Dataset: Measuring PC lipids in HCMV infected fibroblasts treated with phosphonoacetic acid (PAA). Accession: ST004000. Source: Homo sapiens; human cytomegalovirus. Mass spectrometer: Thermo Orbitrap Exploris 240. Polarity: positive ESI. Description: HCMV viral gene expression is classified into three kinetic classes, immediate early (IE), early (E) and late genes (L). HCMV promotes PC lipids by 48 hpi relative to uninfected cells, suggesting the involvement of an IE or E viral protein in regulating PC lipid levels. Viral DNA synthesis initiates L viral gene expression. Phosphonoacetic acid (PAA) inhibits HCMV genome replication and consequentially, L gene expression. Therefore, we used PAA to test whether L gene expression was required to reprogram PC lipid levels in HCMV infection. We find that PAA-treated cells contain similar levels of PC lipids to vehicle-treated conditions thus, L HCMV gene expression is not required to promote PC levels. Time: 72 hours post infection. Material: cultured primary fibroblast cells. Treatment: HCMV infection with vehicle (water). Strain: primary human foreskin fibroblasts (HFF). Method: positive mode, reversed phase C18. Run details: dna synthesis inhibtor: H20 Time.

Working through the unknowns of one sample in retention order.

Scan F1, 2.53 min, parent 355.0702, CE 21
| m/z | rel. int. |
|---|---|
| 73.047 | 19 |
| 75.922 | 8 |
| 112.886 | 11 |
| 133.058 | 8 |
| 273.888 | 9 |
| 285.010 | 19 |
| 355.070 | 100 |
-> Reads as siloxane background ion. A better scan would help confirm this. Confidence 0.93.

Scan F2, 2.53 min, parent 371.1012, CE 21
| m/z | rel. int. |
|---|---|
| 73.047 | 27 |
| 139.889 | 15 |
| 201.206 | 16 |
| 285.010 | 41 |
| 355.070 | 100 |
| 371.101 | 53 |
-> Reads as siloxane background ion. A better scan would help confirm this. Confidence 0.93.

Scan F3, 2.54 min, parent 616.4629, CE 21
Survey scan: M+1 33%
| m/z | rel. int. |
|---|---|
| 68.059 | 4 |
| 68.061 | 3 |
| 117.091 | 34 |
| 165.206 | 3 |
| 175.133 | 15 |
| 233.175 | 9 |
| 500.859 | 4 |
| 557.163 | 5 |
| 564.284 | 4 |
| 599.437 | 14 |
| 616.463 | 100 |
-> [M+NH4]+ of C30H62O11; probably PPG (10), CC(O)COC(C)COC(C)COC(C)COC(C)COC(C)COC(C)COC(C)COC(C)COC(C)CO or a near isomer. Class: Organooxygen compounds. Confidence 0.79.
Peak formulas, by exact mass: 616.463 = precursor; 599.437 = C30H63O11+; 233.175 = C12H25O4+; 175.133 = C9H19O3+; 117.091 = C6H13O2+
Chance of each structure for C30H62O11 [M+NH4]+: PPG (10), CC(O)COC(C)COC(C)COC(C)COC(C)COC(C)COC(C)COC(C)COC(C)COC(C)CO (46%); other (54%)
